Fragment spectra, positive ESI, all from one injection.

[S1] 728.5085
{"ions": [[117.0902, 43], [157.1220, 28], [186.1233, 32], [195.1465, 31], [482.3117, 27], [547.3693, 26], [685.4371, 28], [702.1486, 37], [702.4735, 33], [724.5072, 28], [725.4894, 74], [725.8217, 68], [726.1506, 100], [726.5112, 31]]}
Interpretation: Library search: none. Formula: undetermined. Small ions: 157.1220 C9H17O2+. tR 9.7 min.

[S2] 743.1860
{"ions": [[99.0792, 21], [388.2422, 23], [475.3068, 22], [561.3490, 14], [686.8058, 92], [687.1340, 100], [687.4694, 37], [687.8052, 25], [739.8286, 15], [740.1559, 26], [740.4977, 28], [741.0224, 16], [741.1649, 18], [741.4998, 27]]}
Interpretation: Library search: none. Formula: undetermined. tR 9.8 min.

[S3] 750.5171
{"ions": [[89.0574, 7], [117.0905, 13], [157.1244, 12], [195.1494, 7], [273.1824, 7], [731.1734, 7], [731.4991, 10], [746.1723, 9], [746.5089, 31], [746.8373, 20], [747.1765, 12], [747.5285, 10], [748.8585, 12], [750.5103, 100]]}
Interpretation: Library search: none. Formula: undetermined. tR 9.6 min.

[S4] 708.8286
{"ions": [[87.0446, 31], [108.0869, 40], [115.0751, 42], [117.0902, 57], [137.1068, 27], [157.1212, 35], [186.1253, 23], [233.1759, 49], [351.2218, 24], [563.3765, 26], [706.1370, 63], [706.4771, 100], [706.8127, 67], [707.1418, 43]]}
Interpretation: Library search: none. Formula: undetermined. Small ions: 137.1068 C8H13N2+, 115.0751 C6H11O2+, 87.0446 C4H7O2+. tR 9.5 min.

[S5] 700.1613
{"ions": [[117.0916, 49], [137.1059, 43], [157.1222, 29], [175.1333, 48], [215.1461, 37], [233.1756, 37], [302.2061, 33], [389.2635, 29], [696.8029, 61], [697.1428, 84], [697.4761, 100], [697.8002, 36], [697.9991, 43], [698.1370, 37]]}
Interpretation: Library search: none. Formula: undetermined. Small ions: 157.1222 C9H17O2+, 117.0916 C6H13O2+. tR 9.6 min.

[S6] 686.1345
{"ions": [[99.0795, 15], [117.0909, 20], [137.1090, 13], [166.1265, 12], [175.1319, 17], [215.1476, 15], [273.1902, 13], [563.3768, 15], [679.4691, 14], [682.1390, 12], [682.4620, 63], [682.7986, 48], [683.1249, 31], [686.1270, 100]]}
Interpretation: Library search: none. Formula: undetermined. Small ions: 117.0909 C6H13O2+. tR 9.7 min.

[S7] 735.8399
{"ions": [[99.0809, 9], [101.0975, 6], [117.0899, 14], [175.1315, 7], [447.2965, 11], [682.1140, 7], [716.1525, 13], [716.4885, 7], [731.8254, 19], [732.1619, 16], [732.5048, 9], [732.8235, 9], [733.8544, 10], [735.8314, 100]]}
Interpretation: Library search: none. Formula: undetermined. Small ions: 99.0809 C6H11O+. tR 9.7 min.

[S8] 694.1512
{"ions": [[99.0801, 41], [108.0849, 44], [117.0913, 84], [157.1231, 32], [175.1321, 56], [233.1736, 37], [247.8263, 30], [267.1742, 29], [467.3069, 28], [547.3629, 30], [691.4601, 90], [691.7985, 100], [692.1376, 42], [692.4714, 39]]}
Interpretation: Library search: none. Formula: undetermined. Small ions: 117.0913 C6H13O2+, 99.0801 C6H11O+. tR 9.6 min.

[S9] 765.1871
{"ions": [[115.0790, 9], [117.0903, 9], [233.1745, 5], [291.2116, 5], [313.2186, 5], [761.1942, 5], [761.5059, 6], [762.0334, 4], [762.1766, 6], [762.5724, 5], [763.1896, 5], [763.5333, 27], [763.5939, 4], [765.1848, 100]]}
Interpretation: Ion formula probably C32H38NaO20+. A better scan would help confirm this. tR 9.6 min.

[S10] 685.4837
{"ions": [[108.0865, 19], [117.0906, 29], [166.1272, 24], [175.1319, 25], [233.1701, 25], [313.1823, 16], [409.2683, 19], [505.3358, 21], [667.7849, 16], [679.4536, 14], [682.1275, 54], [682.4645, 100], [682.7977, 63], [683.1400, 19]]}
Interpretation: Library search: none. Formula: undetermined. tR 9.7 min.

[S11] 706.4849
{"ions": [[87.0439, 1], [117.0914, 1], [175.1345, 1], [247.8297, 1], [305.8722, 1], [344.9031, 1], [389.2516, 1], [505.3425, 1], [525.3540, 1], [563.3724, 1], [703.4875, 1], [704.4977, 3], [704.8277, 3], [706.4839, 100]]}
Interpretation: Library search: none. Formula: undetermined. Small ions: 117.0914 C6H13O2+, 87.0439 C4H7O2+. tR 10.0 min.

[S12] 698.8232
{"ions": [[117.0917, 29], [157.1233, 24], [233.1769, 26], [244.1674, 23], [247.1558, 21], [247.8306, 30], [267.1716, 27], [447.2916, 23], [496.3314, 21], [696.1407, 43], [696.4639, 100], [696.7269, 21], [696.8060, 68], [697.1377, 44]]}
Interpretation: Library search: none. Formula: undetermined. tR 9.9 min.

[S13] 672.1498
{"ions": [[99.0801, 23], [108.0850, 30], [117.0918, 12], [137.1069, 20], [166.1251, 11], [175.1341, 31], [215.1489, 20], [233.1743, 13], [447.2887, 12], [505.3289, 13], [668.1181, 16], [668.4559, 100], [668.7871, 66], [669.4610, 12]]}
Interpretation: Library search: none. Formula: undetermined. Small ions: 137.1069 C8H13N2+, 99.0801 C6H11O+. tR 9.7 min.

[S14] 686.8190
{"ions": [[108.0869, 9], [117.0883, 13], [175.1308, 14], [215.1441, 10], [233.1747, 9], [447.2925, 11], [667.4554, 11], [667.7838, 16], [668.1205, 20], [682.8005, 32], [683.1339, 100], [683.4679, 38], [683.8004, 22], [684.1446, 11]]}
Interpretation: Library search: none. Formula: undetermined. tR 9.6 min.

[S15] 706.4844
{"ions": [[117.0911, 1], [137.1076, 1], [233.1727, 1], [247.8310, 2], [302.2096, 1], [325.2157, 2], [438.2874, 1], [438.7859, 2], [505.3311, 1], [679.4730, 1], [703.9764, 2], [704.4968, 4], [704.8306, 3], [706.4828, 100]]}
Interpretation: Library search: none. Formula: undetermined. Precursor loses HCN to 679.4730. Small ions: 137.1076 C8H13N2+, 117.0911 C6H13O2+. tR 10.0 min.
